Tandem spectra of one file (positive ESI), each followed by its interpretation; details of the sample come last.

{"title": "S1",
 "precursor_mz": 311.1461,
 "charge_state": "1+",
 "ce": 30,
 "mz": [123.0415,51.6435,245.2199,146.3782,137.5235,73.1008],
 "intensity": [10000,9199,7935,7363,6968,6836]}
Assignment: Tentative composition C14H24NaO6+. This ion alone may not settle the call. Some main peaks are unassigned, so the spectrum may be mixed. The spectrum may be mixed. tR 28.6 min.

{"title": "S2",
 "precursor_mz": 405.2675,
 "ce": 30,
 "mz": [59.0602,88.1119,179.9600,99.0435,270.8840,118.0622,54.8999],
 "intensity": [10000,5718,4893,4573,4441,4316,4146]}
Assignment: Tentative composition C20H38NO7+. What was isolated is the M+1 isotope of that ion. tR 28.6 min.

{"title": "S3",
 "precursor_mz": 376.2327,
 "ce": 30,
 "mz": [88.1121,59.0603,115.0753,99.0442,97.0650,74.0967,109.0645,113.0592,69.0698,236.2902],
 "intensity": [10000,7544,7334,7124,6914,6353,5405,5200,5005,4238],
 "annotation": ["C5H14N+","","C6H11O2+","C5H7O2+","C6H9O+","C4H12N+","C7H9O+","C6H9O2+","C5H9+",""]}
Assignment: Tentative composition C18H34NO7+. tR 28.6 min.

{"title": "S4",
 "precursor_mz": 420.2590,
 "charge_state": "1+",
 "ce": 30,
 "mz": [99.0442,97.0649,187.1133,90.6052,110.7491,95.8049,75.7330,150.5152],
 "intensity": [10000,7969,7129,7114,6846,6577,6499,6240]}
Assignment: Ion formula C20H38NO8+; adduct and structure open. This scan alone may not settle the call. Some main peaks are unassigned, so the spectrum may be mixed. tR 28.6 min.

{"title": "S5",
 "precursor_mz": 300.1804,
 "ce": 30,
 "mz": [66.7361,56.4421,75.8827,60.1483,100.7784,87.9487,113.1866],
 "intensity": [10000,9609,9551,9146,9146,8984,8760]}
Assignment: Tentative composition C15H26NO5+. This scan alone may not settle the call. Some main peaks are unassigned, so the spectrum may be mixed. tR 28.6 min.

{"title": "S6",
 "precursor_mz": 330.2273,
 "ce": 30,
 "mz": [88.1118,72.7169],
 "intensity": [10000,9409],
 "annotation": ["C5H14N+",""]}
Assignment: Ion formula C17H32NO5+; adduct and structure open. This scan alone may not settle the call. The spectrum may be mixed. tR 28.6 min.

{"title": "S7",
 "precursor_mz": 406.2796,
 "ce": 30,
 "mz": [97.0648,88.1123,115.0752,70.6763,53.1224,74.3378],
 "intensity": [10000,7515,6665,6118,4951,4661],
 "annotation": ["C6H9O+","C5H14N+","C6H11O2+","","",""]}
Assignment: Tentative composition C20H40NO7+. The spectrum may be mixed. tR 28.6 min.
Structure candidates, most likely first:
- COCCCCCCNC(=O)CCCCCOC1OC(CO)C(O)C(O)C1C as [M+H]+ (9%)
- CCCCC(CC)COC(=O)C(C)OC(=O)C(C)OC(=O)CCCCCO as [M+NH4]+ (3%)
- none of these (88%)

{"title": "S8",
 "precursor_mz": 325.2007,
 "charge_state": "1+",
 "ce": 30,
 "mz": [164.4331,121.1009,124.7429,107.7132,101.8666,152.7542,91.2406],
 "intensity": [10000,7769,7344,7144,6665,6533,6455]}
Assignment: Ion formula C18H29O5+; adduct and structure open. This scan alone may not settle the call. Some main peaks are unassigned, so the spectrum may be mixed. tR 28.6 min.

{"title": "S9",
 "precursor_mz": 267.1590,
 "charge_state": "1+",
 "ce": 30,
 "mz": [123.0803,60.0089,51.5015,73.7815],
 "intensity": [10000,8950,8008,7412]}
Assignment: Tentative composition C15H23O4+. This scan alone may not settle the call. Some main peaks are unassigned, so the spectrum may be mixed. The spectrum may be mixed. tR 28.6 min.

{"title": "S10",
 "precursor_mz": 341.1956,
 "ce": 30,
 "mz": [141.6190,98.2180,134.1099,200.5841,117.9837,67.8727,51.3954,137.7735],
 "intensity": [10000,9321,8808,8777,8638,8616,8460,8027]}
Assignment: Tentative composition C18H29O6+. This scan alone may not settle the call. Some main peaks are unassigned, so the spectrum may be mixed. The spectrum may be mixed. tR 28.6 min.

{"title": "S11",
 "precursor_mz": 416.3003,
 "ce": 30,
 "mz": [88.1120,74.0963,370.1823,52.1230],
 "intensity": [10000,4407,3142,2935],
 "annotation": ["C5H14N+","C4H12N+","",""]}
Assignment: Tentative composition C22H42NO6+. This scan alone may not settle the call. The spectrum may be mixed. tR 28.6 min.

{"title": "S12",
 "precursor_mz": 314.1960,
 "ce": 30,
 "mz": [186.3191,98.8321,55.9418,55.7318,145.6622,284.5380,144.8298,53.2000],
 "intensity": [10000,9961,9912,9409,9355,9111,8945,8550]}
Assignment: Tentative composition C16H28NO5+. This ion alone may not settle the call. Some main peaks are unassigned, so the spectrum may be mixed. tR 28.6 min.

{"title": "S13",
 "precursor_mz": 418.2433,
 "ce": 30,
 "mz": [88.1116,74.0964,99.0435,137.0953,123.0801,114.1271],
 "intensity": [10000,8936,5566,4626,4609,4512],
 "annotation": ["C5H14N+","C4H12N+","C5H7O2+","C9H13O+","C8H11O+","C7H16N+"]}
Assignment: Tentative composition C20H36NO8+. This scan alone may not settle the call. The spectrum may be mixed. tR 28.6 min.

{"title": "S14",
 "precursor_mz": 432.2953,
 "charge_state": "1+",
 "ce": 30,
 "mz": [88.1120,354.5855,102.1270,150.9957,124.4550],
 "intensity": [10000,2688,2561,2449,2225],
 "annotation": ["C5H14N+","","C6H16N+","",""]}
Assignment: Tentative composition C22H42NO7+. This scan alone may not settle the call. The spectrum may be mixed. tR 28.6 min.

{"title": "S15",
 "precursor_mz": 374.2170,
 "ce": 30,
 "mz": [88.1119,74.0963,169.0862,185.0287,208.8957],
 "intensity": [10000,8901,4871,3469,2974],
 "annotation": ["C5H14N+","C4H12N+","C9H13O3+","",""]}
Assignment: Tentative composition C18H32NO7+. This scan alone may not settle the call. The spectrum may be mixed. tR 28.6 min.

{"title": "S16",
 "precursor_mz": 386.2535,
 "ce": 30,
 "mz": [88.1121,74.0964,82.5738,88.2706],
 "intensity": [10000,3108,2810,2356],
 "annotation": ["C5H14N+","C4H12N+","",""]}
Assignment: Tentative composition C20H36NO6+. This scan alone may not settle the call. The spectrum may be mixed. tR 28.6 min.

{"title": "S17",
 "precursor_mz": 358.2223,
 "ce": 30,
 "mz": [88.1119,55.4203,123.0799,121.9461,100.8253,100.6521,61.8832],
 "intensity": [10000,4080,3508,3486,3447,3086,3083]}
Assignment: Tentative composition C18H32NO6+. This scan alone may not settle the call. Some main peaks are unassigned, so the spectrum may be mixed. The spectrum may be mixed. tR 28.6 min.

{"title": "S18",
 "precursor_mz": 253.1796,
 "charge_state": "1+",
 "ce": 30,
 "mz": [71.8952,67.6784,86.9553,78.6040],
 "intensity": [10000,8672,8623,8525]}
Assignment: Ion formula C15H25O3+; adduct and structure open. This scan alone may not settle the call. Some main peaks are unassigned, so the spectrum may be mixed. tR 28.6 min.

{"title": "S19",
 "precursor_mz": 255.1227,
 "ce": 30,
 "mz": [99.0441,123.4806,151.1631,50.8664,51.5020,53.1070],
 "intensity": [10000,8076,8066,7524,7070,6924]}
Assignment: Tentative composition C13H19O5+. This ion alone may not settle the call. Some main peaks are unassigned, so the spectrum may be mixed. The spectrum may be mixed. tR 28.6 min.

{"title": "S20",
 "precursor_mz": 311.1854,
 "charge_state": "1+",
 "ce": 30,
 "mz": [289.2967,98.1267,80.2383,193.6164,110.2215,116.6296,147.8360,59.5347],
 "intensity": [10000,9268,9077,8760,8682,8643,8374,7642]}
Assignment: Tentative composition C17H27O5+. This ion alone may not settle the call. Some main peaks are unassigned, so the spectrum may be mixed. The spectrum may be mixed. tR 28.6 min.

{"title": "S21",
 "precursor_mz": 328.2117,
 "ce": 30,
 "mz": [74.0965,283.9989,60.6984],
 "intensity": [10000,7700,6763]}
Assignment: Tentative composition C17H30NO5+. This scan alone may not settle the call. Some main peaks are unassigned, so the spectrum may be mixed. tR 28.6 min.

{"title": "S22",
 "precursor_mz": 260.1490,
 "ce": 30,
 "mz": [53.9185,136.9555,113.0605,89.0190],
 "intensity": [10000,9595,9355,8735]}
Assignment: Tentative composition C12H22NO5+. This scan alone may not settle the call. Some main peaks are unassigned, so the spectrum may be mixed. tR 28.6 min.

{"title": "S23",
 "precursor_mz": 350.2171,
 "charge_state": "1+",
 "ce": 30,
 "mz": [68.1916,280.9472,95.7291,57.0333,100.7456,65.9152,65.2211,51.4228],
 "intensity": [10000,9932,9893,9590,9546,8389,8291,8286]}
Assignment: Ion formula C16H32NO7+; adduct and structure open. This scan alone may not settle the call. Some main peaks are unassigned, so the spectrum may be mixed. tR 28.6 min.

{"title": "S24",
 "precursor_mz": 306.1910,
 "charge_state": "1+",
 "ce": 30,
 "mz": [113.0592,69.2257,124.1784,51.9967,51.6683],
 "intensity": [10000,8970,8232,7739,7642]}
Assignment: Tentative composition C14H28NO6+. This scan alone may not settle the call. Some main peaks are unassigned, so the spectrum may be mixed. tR 28.6 min.

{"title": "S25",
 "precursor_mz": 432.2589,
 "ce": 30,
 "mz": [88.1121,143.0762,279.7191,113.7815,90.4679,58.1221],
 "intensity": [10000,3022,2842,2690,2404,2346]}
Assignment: Tentative composition C21H38NO8+. This scan alone may not settle the call. Some main peaks are unassigned, so the spectrum may be mixed. The spectrum may be mixed. tR 28.6 min.

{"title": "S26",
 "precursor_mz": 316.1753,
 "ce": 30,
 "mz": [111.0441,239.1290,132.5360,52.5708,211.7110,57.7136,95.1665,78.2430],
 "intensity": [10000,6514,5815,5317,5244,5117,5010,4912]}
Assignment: Ion formula C15H26NO6+; adduct and structure open. This scan alone may not settle the call. Some main peaks are unassigned, so the spectrum may be mixed. The spectrum may be mixed. tR 28.6 min.

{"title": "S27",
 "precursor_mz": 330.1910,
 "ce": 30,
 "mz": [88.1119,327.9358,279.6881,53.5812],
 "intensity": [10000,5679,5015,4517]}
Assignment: Tentative composition C16H28NO6+. This scan alone may not settle the call. Some main peaks are unassigned, so the spectrum may be mixed. The spectrum may be mixed. tR 28.6 min.

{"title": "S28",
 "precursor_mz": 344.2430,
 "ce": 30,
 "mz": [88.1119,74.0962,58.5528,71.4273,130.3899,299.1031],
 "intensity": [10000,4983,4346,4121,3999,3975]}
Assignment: Tentative composition C18H34NO5+. This scan alone may not settle the call. Some main peaks are unassigned, so the spectrum may be mixed. The spectrum may be mixed. tR 28.6 min.

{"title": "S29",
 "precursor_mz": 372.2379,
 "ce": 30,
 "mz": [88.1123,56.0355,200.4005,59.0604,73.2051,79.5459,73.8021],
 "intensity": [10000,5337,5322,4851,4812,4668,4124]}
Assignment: Tentative composition C19H34NO6+. This ion alone may not settle the call. Some main peaks are unassigned, so the spectrum may be mixed. The spectrum may be mixed. tR 28.6 min.

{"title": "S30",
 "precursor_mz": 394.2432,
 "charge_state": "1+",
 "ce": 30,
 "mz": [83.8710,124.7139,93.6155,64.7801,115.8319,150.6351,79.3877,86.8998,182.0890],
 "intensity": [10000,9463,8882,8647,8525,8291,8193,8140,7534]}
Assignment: Tentative composition C18H36NO8+. This ion alone may not settle the call. Some main peaks are unassigned, so the spectrum may be mixed. tR 28.6 min.

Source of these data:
Source: Caenorhabditis elegans
Acquired on: Thermo Orbitrap ID-X Tribrid
Study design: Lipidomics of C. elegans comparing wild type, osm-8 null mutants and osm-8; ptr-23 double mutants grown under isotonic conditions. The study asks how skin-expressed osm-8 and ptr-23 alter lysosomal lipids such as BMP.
Material: whole worms (day 1 adults)
Time: day 1 adult
Genotype: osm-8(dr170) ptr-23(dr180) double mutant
Medium: NGM plates with OP50, 51 mM NaCl
Method: positive mode lipidomics, C18
Project: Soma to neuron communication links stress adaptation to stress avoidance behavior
